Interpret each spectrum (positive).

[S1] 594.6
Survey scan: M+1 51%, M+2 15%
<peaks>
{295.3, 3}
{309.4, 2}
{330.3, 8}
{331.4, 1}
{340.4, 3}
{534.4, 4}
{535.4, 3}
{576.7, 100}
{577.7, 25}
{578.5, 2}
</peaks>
Likely inorganic or metal-containing ion. A better scan would help confirm this. Confidence 0.78. Retention 104.9 min. Collision energy 35.

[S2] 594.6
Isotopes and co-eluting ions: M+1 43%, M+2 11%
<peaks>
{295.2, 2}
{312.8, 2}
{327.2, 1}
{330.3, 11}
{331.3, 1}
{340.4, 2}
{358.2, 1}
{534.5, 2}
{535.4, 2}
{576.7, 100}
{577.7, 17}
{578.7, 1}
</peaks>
Likely inorganic or metal-containing ion. Confidence 0.80. Retention 104.9 min. Collision energy 35.

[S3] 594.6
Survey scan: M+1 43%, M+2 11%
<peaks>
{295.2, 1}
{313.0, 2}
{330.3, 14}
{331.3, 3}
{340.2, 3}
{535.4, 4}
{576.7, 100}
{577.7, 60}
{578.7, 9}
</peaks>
Likely inorganic or metal-containing ion. A better scan would help confirm this. Confidence 0.78. Retention 104.9 min. Collision energy 35.

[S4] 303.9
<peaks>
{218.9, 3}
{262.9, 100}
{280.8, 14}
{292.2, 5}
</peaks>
Likely inorganic or metal-containing ion. Confidence 0.65. Retention 105.2 min. Collision energy 35.

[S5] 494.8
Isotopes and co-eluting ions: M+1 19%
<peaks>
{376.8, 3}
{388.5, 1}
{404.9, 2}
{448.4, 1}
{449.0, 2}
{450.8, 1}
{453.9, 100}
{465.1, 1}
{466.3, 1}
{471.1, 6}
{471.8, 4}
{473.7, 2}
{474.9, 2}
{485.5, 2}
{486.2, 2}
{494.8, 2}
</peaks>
Likely inorganic or metal-containing ion. Confidence 0.65. Retention 105.2 min. Collision energy 35.

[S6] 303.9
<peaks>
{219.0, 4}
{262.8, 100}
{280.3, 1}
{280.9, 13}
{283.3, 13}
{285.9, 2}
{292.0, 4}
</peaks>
Likely inorganic or metal-containing ion. Confidence 0.80. Retention 105.3 min. Collision energy 35.

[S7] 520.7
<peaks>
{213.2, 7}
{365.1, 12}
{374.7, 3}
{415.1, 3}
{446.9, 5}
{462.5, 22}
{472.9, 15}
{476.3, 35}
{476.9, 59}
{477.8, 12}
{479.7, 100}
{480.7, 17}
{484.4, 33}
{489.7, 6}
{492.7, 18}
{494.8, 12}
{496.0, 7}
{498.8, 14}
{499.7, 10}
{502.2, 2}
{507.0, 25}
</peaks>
Likely inorganic or metal-containing ion. Confidence 0.65. Retention 105.3 min. Collision energy 35.

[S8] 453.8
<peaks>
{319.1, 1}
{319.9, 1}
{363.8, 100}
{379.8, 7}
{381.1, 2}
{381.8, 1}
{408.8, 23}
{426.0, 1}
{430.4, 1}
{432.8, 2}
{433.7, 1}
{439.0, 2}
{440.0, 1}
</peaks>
Likely inorganic or metal-containing ion. A better scan would help confirm this. Confidence 0.70. Retention 105.4 min. Collision energy 35.

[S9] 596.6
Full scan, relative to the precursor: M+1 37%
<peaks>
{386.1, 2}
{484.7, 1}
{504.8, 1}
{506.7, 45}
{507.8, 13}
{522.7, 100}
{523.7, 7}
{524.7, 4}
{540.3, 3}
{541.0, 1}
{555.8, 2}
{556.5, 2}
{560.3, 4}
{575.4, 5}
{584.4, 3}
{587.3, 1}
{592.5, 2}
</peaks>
Likely inorganic or metal-containing ion. Confidence 0.65. Retention 105.4 min. Collision energy 35.

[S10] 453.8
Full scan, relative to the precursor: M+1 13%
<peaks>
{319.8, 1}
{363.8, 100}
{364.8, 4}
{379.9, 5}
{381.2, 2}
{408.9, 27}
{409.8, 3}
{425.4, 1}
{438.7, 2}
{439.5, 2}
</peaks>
Likely inorganic or metal-containing ion. A better scan would help confirm this. Confidence 0.78. Retention 105.5 min. Collision energy 35.

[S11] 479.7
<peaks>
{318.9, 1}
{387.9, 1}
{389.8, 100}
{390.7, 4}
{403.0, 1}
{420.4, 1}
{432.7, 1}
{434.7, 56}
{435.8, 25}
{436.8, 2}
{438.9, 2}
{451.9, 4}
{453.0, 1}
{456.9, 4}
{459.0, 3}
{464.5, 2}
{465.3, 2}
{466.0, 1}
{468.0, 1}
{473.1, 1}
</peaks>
Likely inorganic or metal-containing ion. Confidence 0.65. Retention 105.5 min. Collision energy 35.

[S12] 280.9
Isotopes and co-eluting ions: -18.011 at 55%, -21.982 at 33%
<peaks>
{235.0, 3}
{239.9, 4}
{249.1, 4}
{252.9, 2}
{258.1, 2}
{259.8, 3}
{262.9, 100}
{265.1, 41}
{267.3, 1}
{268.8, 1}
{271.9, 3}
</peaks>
Likely inorganic or metal-containing ion. A better scan would help confirm this. Confidence 0.78. Retention 105.5 min. Collision energy 35.

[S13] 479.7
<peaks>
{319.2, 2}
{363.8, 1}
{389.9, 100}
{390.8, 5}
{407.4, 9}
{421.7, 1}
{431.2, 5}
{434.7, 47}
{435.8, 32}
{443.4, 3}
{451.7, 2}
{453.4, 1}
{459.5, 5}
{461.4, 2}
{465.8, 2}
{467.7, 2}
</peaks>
Likely inorganic or metal-containing ion. Confidence 0.65. Retention 105.6 min. Collision energy 35.

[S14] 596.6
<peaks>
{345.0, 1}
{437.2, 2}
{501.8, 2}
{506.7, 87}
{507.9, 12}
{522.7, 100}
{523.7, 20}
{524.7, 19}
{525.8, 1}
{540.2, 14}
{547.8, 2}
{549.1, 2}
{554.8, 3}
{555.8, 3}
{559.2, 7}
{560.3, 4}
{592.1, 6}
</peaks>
Likely inorganic or metal-containing ion. Confidence 0.65. Retention 105.6 min. Collision energy 35.

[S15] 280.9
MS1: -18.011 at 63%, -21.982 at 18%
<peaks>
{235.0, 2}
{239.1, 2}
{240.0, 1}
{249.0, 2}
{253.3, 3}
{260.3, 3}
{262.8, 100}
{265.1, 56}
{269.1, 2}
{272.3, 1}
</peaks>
Likely inorganic or metal-containing ion. A better scan would help confirm this. Confidence 0.78. Retention 105.6 min. Collision energy 35.

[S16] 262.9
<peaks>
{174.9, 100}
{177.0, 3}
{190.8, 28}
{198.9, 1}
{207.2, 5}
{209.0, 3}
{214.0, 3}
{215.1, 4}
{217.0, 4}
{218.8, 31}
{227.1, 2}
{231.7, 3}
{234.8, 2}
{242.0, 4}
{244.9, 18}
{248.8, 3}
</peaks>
Likely inorganic or metal-containing ion. Confidence 0.65. Retention 105.7 min. Collision energy 35.

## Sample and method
Listed for the study as a whole: food metagenome, blank sample
Acquired on: LTQ-FT (Thermo Fisher Scientific)
This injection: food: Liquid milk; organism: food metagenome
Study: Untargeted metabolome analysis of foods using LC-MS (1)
